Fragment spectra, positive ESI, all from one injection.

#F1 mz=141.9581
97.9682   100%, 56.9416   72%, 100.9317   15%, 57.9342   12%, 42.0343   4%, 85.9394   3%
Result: Reads as inorganic or metal-containing ion. (p = 0.80). Observed at 1133 s.

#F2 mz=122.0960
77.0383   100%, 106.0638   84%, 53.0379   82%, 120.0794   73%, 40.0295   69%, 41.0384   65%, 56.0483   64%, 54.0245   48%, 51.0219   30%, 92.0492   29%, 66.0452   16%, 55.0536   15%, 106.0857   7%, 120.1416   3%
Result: The ion is C8H12N+. This scan alone may not settle the call. Observed at 1119 s.

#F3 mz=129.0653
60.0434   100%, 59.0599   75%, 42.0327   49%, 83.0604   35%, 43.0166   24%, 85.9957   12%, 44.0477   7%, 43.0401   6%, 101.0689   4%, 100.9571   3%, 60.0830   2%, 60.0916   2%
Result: Best ion formula, uncertain: C5H9N2O2+. This scan alone may not settle the call. (p = 0.70). Observed at 1129 s.
Assigned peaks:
  42.0327 C2H4N+
  59.0599 C2H7N2+
  60.0434 C2H6NO+
  83.0604 C4H7N2+

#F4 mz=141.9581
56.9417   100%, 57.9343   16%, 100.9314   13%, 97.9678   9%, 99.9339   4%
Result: Reads as inorganic or metal-containing ion. (p = 0.80). Observed at 1133 s.

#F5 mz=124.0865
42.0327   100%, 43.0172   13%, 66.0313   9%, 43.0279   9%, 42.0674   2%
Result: Tentatively 3,3'-Iminobispropanenitrile, N#CCCNCCC#N (C6H9N3, [M+H]+). This scan alone may not settle the call. (p = 0.67). Observed at 1106 s.
Possible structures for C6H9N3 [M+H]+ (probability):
  3,3'-Iminobispropanenitrile, N#CCCNCCC#N 0.67
  2-amino-4,6-dimethylpyrimidine, Cc1cc(C)nc(N)n1 0.09
  2,5-dimethylpyrimidin-4-amine, Cc1ncc(C)c(N)n1 0.04
  none of these 0.20
Assigned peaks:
  42.0327 C2H4N+

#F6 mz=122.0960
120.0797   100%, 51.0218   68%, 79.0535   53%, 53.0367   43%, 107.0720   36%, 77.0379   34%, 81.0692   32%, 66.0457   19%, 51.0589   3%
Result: The ion is C8H12N+. This scan alone may not settle the call. Observed at 1112 s.

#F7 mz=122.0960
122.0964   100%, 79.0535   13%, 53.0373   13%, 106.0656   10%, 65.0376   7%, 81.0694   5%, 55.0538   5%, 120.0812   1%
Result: The ion is C8H12N+. Class: Pyridines and derivatives. This scan alone may not settle the call. (p = 0.96). Observed at 1117 s.
Assigned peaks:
  55.0538 C4H7+
  65.0376 C5H5+
  79.0535 C6H7+
  81.0694 C6H9+
  106.0656 C7H8N+
  122.0964 C8H12N+ precursor

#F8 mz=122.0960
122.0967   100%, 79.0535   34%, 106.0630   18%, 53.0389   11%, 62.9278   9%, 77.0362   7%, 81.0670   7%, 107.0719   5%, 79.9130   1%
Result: C8H12N+; most likely C8H11N as [M+H]+. No structure assigned. Class: Pyridines and derivatives. This scan alone may not settle the call. (p = 0.93). Observed at 1121 s.
Possible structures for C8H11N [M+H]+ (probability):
  2,4,6-Trimethylpyridine, Cc1cc(C)nc(C)c1 0.26
  2,3,6-trimethylpyridine, Cc1ccc(C)c(C)n1 0.06
  2,3,5-Trimethylpyridine, Cc1cnc(C)c(C)c1 0.04
  none of these 0.64
Assigned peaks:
  53.0389 C4H5+
  79.0535 C6H7+
  107.0719 C7H9N+•
  122.0967 C8H12N+ precursor

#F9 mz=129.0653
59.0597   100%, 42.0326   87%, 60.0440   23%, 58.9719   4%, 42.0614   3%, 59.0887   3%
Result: Best ion formula, uncertain: C5H9N2O2+. This scan alone may not settle the call. (p = 0.89). Observed at 1116 s.
Assigned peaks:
  59.0597 C2H7N2+
  60.0440 C2H6NO+

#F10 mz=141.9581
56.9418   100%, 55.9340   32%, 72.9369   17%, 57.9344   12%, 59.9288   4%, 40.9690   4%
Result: Reads as inorganic or metal-containing ion. (p = 0.80). Observed at 1134 s.

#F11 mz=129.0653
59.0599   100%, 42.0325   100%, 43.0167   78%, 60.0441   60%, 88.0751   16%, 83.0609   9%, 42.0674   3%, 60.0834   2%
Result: Best ion formula, uncertain: C5H9N2O2+. This scan alone may not settle the call. Observed at 1124 s.

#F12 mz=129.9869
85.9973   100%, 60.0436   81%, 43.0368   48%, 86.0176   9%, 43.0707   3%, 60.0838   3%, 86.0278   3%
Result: Neutral losses: CO2 to 85.9973. Observed at 1124 s.

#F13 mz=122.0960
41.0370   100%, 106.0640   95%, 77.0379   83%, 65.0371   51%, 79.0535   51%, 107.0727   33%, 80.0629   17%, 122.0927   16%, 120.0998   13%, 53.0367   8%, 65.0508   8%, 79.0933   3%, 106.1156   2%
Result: C8H12N+; most likely C8H11N as [M+H]+. No structure assigned. Class: Pyridines and derivatives. This scan alone may not settle the call. (p = 0.93). Observed at 1123 s.
Possible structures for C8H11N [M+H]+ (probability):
  2,4,6-Trimethylpyridine, Cc1cc(C)nc(C)c1 0.28
  2,3,5-Trimethylpyridine, Cc1cnc(C)c(C)c1 0.08
  2,3,6-trimethylpyridine, Cc1ccc(C)c(C)n1 0.08
  2,4,5-trimethylpyridine, Cc1cc(C)c(C)cn1 0.03
  none of these 0.53
Assigned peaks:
  77.0379 C6H5+
  79.0535 C6H7+
  106.0640 C7H8N+
  107.0727 C7H9N+•

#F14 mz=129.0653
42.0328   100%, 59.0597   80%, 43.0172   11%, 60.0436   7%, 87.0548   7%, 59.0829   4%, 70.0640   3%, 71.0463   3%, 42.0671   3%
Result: Best ion formula, uncertain: C5H9N2O2+. (p = 0.51). Observed at 1129 s.
Possible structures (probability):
  CC(=O)NCC(N)C(=O)O as [M+H-H2O]+ 0.09
  N-(2-oxoazetidin-3-yl)acetamide, CC(=O)NC1CNC1=O as [M+H]+ 0.04
  none of these 0.87
Assigned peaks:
  42.0328 C2H4N+
  43.0172 C2H3O+
  59.0597 C2H7N2+
  60.0436 C2H6NO+
  87.0548 C3H7N2O+

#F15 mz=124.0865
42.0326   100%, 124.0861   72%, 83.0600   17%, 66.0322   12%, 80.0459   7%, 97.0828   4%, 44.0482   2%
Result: The ion is C6H10N3+. This scan alone may not settle the call. Observed at 1110 s.

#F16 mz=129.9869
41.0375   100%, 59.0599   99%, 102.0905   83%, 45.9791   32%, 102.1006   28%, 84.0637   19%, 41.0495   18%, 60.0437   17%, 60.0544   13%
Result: No annotation. Observed at 1121 s.

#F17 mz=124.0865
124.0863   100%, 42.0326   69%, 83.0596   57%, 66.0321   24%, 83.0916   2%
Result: The ion is C6H10N3+. This scan alone may not settle the call. Observed at 1116 s.

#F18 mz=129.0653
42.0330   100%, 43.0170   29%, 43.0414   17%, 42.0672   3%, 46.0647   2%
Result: Best ion formula, uncertain: C5H9N2O2+. (p = 0.51). Observed at 1122 s.
Possible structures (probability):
  CC(=O)NCC(N)C(=O)O as [M+H-H2O]+ 0.09
  N-(2-oxoazetidin-3-yl)acetamide, CC(=O)NC1CNC1=O as [M+H]+ 0.04
  none of these 0.87
Assigned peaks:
  42.0330 C2H4N+
  43.0170 C2H3O+

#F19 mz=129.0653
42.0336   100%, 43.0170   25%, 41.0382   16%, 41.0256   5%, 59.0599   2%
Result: Best ion formula, uncertain: C5H9N2O2+. (p = 0.51). Observed at 1118 s.
Possible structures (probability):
  CC(=O)NCC(N)C(=O)O as [M+H-H2O]+ 0.09
  N-(2-oxoazetidin-3-yl)acetamide, CC(=O)NC1CNC1=O as [M+H]+ 0.04
  none of these 0.87
Assigned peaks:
  41.0382 C3H5+
  42.0336 C2H4N+
  43.0170 C2H3O+

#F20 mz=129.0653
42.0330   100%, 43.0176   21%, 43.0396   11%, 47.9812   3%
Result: Best ion formula, uncertain: C5H9N2O2+. (p = 0.51). Observed at 1116 s.
Possible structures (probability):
  CC(=O)NCC(N)C(=O)O as [M+H-H2O]+ 0.09
  N-(2-oxoazetidin-3-yl)acetamide, CC(=O)NC1CNC1=O as [M+H]+ 0.04
  none of these 0.87
Assigned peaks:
  42.0330 C2H4N+
  43.0176 C2H3O+

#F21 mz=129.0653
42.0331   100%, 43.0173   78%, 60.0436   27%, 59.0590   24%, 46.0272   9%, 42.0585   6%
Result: Best ion formula, uncertain: C5H9N2O2+. (p = 0.51). Observed at 1109 s.
Possible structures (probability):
  CC(=O)NCC(N)C(=O)O as [M+H-H2O]+ 0.09
  N-(2-oxoazetidin-3-yl)acetamide, CC(=O)NC1CNC1=O as [M+H]+ 0.04
  none of these 0.87
Assigned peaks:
  42.0331 C2H4N+
  43.0173 C2H3O+
  60.0436 C2H6NO+

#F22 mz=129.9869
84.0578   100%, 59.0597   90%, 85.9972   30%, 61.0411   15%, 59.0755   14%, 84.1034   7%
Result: Neutral losses: CO2 to 85.9972. Observed at 1119 s.

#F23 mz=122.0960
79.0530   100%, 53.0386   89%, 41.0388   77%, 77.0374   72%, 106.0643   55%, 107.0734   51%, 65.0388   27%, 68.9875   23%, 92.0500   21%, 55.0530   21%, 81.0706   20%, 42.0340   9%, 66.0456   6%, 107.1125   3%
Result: The ion is C8H12N+. (p = 1.00). Observed at 1114 s.
Assigned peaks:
  41.0388 C3H5+
  42.0340 C2H4N+
  53.0386 C4H5+
  65.0388 C5H5+
  77.0374 C6H5+
  81.0706 C6H9+
  92.0500 C6H6N+
  106.0643 C7H8N+
  107.0734 C7H9N+•

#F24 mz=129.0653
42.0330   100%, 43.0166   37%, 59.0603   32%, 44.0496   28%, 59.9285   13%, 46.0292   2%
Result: Best ion formula, uncertain: C5H9N2O2+. (p = 0.51). Observed at 1129 s.
Possible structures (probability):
  CC(=O)NCC(N)C(=O)O as [M+H-H2O]+ 0.09
  N-(2-oxoazetidin-3-yl)acetamide, CC(=O)NC1CNC1=O as [M+H]+ 0.04
  none of these 0.87
Assigned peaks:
  42.0330 C2H4N+
  44.0496 C2H6N+
  59.0603 C2H7N2+

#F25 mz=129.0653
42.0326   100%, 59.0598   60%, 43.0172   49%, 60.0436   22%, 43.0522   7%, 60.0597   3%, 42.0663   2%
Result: The ion is C5H9N2O2+. (p = 1.00). Observed at 1115 s.
Assigned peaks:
  43.0172 C2H3O+
  59.0598 C2H7N2+
  60.0436 C2H6NO+

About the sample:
Organism or sample type: Aspergillus section Flavi
Instrument: Agilent Quadrupole Time-of-Flight LC/MS
Preparation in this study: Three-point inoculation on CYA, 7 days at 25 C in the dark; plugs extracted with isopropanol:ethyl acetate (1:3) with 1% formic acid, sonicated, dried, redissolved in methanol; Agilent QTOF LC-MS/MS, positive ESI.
Sample: medium: Czapek yeast agar (CYA); time: 7 days; material: agar culture plugs; extract: isopropanol:ethyl acetate (1:3) with 1% formic acid
Title: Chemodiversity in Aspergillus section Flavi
